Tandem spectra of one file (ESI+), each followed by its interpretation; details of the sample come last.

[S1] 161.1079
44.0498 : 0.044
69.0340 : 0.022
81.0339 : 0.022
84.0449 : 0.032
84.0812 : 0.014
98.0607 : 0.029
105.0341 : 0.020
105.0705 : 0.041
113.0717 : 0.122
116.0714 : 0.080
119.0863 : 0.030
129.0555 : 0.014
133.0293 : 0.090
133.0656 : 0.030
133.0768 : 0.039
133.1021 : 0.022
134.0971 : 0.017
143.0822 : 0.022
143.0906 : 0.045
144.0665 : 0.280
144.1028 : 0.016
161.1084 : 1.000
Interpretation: Composition C10H13N2+; not identified further. A better scan would help confirm this. CE 20.

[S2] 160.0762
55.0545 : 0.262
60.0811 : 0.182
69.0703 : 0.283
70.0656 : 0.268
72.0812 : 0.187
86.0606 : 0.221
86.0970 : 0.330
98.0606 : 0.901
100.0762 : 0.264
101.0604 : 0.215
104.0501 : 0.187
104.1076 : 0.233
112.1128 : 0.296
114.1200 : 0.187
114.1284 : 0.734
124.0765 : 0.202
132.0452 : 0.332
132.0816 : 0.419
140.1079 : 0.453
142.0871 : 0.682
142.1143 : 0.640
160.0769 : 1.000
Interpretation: Composition C10H10NO+; not identified further. A better scan would help confirm this. CE 50.

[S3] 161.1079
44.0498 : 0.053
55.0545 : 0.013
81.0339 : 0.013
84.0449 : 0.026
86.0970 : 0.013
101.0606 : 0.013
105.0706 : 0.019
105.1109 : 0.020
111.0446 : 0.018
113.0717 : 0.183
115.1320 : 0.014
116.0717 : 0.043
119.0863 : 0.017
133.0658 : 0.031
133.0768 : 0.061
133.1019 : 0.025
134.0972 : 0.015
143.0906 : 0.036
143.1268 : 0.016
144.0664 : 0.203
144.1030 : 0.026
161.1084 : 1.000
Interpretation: Composition C10H13N2+; not identified further. A better scan would help confirm this. CE 20.

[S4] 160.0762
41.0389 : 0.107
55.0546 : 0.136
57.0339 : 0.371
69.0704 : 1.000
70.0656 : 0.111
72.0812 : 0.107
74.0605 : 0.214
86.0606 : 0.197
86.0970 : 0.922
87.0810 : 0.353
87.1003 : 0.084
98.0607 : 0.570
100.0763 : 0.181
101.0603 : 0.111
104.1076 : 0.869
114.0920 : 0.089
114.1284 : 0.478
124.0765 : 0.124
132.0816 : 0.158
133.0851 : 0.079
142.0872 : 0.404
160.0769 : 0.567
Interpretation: Composition C10H10NO+; not identified further. A better scan would help confirm this. CE 50.

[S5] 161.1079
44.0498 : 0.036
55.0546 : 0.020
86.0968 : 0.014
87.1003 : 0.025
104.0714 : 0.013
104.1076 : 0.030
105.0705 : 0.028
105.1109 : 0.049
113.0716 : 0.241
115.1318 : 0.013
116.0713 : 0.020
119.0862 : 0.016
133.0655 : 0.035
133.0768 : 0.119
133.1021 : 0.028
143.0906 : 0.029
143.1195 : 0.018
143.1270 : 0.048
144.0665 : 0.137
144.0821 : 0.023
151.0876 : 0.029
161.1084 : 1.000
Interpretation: Composition C10H13N2+; not identified further. A better scan would help confirm this. CE 20.

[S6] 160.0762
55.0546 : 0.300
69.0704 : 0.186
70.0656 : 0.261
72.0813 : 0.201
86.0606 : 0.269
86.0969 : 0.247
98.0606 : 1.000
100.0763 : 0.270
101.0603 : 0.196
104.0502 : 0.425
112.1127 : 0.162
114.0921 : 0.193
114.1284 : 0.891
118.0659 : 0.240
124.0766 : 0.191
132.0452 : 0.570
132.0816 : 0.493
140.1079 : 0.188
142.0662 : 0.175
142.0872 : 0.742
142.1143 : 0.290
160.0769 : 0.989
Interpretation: Composition C10H10NO+; not identified further. A better scan would help confirm this. CE 50.

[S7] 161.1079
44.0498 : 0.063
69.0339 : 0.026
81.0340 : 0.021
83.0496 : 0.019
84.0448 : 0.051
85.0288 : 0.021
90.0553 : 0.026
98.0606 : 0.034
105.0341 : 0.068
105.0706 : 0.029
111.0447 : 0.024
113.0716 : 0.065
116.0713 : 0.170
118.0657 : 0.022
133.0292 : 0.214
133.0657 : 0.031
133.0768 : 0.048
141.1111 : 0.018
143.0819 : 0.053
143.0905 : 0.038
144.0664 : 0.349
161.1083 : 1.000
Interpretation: Composition C10H13N2+; not identified further. A better scan would help confirm this. CE 20.

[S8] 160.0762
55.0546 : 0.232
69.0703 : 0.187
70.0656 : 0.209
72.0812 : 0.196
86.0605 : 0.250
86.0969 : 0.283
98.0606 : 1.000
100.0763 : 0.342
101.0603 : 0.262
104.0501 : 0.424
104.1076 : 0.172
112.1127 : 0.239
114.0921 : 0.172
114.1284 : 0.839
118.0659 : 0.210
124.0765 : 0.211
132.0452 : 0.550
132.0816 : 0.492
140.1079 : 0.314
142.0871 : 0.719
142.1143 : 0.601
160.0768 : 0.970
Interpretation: Ion C10H10NO+, likely [M+H]+ of C10H9NO; structure open. CE 50.

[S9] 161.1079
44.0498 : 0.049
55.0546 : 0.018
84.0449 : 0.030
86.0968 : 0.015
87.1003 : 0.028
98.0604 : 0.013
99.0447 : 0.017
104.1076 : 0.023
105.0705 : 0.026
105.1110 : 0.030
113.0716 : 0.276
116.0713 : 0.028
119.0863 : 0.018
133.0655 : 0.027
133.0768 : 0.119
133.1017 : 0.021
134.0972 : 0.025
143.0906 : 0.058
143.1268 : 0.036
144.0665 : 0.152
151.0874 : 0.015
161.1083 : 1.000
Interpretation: Composition C10H13N2+; not identified further. A better scan would help confirm this. CE 20.

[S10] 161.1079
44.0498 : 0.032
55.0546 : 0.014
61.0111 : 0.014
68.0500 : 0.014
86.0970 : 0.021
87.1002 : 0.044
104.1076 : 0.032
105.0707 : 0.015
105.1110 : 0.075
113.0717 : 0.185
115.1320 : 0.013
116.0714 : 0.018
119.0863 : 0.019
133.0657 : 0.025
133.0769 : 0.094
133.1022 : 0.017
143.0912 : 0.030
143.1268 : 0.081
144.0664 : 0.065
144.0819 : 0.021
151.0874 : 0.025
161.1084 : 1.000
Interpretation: Composition C10H13N2+; not identified further. A better scan would help confirm this. CE 20.

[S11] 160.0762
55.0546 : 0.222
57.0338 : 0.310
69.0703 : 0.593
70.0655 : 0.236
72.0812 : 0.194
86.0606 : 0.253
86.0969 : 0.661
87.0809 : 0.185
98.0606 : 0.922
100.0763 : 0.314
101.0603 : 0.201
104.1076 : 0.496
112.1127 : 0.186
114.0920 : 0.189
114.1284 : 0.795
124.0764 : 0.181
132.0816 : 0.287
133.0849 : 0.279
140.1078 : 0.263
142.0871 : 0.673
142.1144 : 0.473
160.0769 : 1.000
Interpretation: Ion C10H10NO+, likely [M+H]+ of C10H9NO; structure open. CE 50.

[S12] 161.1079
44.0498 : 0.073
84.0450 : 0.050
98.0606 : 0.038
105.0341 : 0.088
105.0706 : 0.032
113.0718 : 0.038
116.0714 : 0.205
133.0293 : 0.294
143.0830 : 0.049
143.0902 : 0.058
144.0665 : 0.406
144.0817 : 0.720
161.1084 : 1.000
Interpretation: Ion C10H13N2+, likely [M+H]+ of C10H12N2; structure open. CE 20.

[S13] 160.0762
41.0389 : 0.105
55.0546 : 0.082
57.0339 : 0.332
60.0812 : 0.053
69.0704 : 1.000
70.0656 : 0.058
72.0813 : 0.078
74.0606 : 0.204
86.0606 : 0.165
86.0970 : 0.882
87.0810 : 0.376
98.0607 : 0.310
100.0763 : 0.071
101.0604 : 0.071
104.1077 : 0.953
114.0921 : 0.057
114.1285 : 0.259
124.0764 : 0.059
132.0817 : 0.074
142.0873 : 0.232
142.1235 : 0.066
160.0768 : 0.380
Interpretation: Ion formula probably C10H10NO+. Some main peaks are unassigned, so the spectrum may be mixed. CE 50.

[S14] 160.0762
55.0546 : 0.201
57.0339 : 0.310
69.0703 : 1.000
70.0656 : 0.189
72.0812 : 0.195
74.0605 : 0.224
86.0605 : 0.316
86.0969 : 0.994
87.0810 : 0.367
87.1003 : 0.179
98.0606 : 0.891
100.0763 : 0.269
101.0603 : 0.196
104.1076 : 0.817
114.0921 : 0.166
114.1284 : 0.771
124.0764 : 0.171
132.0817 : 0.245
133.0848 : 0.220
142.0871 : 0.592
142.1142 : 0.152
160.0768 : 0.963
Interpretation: Composition C10H10NO+; not identified further. A better scan would help confirm this. CE 50.

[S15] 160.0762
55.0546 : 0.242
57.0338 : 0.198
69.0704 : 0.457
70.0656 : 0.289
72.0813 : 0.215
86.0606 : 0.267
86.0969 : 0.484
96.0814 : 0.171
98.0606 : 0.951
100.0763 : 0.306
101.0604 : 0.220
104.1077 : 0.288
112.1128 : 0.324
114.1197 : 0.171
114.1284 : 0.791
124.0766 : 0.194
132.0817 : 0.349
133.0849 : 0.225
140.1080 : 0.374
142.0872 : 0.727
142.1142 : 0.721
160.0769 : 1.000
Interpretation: Composition C10H10NO+; not identified further. A better scan would help confirm this. CE 50.

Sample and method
Mass spectrometer: Thermo Orbitrap Exploris 480
Material: feces
Clinical group: healthy control
Extract: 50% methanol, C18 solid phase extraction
Sample: condition: Control; chromatography: Reversed phase; CORTECS UPLC T3 (50 x 2.1mm, 1.6um); sample source: Fecal sample
Study: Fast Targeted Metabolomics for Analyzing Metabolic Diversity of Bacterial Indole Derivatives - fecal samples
